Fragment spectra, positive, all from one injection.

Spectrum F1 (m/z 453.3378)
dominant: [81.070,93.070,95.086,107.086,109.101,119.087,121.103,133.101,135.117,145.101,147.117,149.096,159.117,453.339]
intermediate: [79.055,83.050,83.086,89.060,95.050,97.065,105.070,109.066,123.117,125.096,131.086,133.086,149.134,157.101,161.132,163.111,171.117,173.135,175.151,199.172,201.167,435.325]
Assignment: The ion is C30H45O3+. A better scan would help confirm this. Estimated probability 0.94. It comes off at 5.0 min.

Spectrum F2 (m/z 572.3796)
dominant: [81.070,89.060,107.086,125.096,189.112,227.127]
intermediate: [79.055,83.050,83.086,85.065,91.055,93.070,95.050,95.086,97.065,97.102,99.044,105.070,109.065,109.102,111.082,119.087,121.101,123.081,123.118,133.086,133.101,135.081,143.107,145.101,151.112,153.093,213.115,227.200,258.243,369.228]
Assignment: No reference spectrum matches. Formula candidates: C30H54NO9+ (96% of fragment height). Assuming C30H54NO9+: assigned ions: 227.127 C12H19O4+, 125.096 C8H13O+, 89.060 C4H9O2+. It comes off at 5.0 min.

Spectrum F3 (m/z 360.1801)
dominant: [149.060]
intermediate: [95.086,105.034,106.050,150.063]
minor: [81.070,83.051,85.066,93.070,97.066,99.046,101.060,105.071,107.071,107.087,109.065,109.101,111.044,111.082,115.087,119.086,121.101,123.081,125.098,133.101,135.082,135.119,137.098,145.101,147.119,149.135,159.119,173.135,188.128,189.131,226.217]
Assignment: Tentative composition C20H26NO5+. A better scan would help confirm this. Estimated probability 0.73. It comes off at 5.1 min.

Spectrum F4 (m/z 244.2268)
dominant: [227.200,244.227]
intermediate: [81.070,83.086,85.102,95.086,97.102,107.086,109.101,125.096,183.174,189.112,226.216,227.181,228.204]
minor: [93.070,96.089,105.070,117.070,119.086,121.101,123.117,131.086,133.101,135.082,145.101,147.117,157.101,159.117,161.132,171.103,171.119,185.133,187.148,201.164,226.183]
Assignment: Fragments: 227.200 C14H27O2+, 95.086 C7H11+. Tentatively N-lauroylethanolamine, CCCCCCCCCCCC(=O)NCCO or a related isomer (C14H29NO2, [M+H]+). Estimated probability 0.67. It comes off at 5.1 min.

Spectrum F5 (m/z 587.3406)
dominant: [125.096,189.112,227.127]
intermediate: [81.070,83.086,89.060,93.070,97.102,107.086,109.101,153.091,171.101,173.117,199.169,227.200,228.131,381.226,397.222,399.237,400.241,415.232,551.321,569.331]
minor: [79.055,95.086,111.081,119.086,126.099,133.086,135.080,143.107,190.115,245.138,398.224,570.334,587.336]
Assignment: Tentative composition C30H51O11+. It comes off at 5.1 min.

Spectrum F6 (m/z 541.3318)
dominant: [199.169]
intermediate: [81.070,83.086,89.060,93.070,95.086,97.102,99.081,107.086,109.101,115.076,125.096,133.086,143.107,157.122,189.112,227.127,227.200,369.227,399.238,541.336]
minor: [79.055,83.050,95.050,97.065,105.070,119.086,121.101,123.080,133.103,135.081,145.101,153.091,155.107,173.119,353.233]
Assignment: Tentative composition C27H50NaO9+. The call may need more than this one scan. Estimated probability 0.61. It comes off at 5.1 min.
Structure candidates for C27H50O9 [M+Na]+, most likely first: CCCCCCCCC(CC(=O)O)OC(=O)CC(CCCCCCC)OC1OC(C)C(O)C(O)C1O (in silico) (0.08); CCCCCCCC(CC(=O)OC)OC(=O)CC(CCCCCCC)OC1OC(C)C(O)C(O)C1O (in silico) (0.03); not listed (0.89)

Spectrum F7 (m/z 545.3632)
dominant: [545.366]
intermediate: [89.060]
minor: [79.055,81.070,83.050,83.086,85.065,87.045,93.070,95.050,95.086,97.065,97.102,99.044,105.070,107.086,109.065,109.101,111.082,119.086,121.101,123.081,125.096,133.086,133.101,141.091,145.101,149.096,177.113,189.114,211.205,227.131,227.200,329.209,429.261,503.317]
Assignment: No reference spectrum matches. Formula: undetermined. Precursor loses C3H6 to 503.317. Low-mass fragments fit 133.086 C6H13O3+, 95.086 C7H11+, 89.060 C4H9O2+. Possible markers: 133.086 (polyethylene glycol unit), 89.060 (polyethylene glycol unit). It comes off at 5.1 min.

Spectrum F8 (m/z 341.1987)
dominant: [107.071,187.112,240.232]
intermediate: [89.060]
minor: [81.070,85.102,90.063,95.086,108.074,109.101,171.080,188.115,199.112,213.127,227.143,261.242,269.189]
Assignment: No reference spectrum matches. Formula: undetermined. Low-mass fragments fit 107.071 C4H11O3+, 89.060 C4H9O2+, 85.102 C6H13+. Possible markers: 89.060 (polyethylene glycol unit). It comes off at 5.1 min.

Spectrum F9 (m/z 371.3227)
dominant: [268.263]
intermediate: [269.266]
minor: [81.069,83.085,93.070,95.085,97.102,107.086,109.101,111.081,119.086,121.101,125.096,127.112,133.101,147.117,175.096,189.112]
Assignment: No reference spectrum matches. Formula: undetermined. Low-mass fragments fit 125.096 C8H13O+, 97.102 C7H13+, 83.085 C6H11+. It comes off at 5.1 min.

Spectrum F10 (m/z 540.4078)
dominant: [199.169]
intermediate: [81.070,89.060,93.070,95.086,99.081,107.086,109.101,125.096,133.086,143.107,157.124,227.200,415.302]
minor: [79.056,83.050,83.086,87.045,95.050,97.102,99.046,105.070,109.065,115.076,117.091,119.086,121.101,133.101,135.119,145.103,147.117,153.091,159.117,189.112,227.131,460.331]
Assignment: Tentative composition C27H58NO9+. This ion alone may not settle the call. Estimated probability 0.59. It comes off at 5.1 min.

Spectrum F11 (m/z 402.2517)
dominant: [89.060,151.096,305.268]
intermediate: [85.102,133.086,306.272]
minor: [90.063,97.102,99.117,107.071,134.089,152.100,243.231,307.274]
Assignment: Fragments: 305.268 C17H37O4+, 151.096 C6H15O4+, 133.086 C6H13O3+, 107.071 C4H11O3+, 89.060 C4H9O2+, 85.102 C6H13+. C17H40NO7S+; most likely C17H36O7S as [M+NH4]+. No structure assigned. Estimated probability 0.71. It comes off at 5.1 min.
Structure candidates for C17H36O7S [M+NH4]+, most likely first: 2-[2-(2-undecoxyethoxy)ethoxy]ethyl hydrogen sulfate, CCCCCCCCCCCOCCOCCOCCOS(=O)(=O)O (0.38); not listed (0.62)

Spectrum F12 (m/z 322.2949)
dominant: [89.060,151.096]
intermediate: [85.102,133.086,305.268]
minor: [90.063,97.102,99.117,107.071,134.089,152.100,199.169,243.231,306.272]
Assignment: Tentatively 2-[2-(2-undecoxyethoxy)ethoxy]ethanol, CCCCCCCCCCCOCCOCCOCCO or a related isomer (C17H36O4, [M+NH4]+). Class: Organooxygen compounds. Estimated probability 0.69. It comes off at 5.1 min.
Structure candidates for C17H36O4 [M+NH4]+, most likely first: 2-[2-(2-undecoxyethoxy)ethoxy]ethanol, CCCCCCCCCCCOCCOCCOCCO (0.69); 2-[2-[2-(9-methyldecoxy)ethoxy]ethoxy]ethanol, CC(C)CCCCCCCCOCCOCCOCCO (0.07); not listed (0.24)

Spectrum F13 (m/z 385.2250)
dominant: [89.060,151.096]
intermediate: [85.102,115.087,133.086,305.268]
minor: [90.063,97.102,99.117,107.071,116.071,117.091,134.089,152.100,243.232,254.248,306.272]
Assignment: Tentative composition C17H37O7S+. This ion alone may not settle the call. Estimated probability 0.79. It comes off at 5.1 min.

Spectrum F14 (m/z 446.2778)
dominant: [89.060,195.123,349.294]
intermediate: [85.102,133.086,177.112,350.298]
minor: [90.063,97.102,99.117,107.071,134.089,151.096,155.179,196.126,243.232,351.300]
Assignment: Tentatively CCCCCCCCCCCOCCOCCOCCOCCOS(=O)(=O)O or a related isomer (C19H40O8S, [M+NH4]+). Class: Organic sulfuric acids and derivatives. Estimated probability 0.59. It comes off at 5.1 min.
Structure candidates for C19H40O8S [M+NH4]+, most likely first: CCCCCCCCCCCOCCOCCOCCOCCOS(=O)(=O)O (0.59); not listed (0.41)

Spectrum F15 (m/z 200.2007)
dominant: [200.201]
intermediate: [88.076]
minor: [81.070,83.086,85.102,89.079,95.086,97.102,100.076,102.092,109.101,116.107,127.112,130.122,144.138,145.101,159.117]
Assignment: Likely Dodecanamide, CCCCCCCCCCCC(N)=O or a close isomer (C12H25NO, [M+H]+). Estimated probability 0.74. It comes off at 5.1 min.
Structure candidates for C12H25NO [M+H]+, most likely first: Dodecanamide, CCCCCCCCCCCC(N)=O (0.74); not listed (0.26)

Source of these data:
Listed for the study as a whole: Homo sapiens, environmental samples
Instrument: Orbitrap (Q-Exactive)
Preparation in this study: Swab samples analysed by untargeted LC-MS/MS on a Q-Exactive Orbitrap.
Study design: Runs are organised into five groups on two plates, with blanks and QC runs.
Material: swab
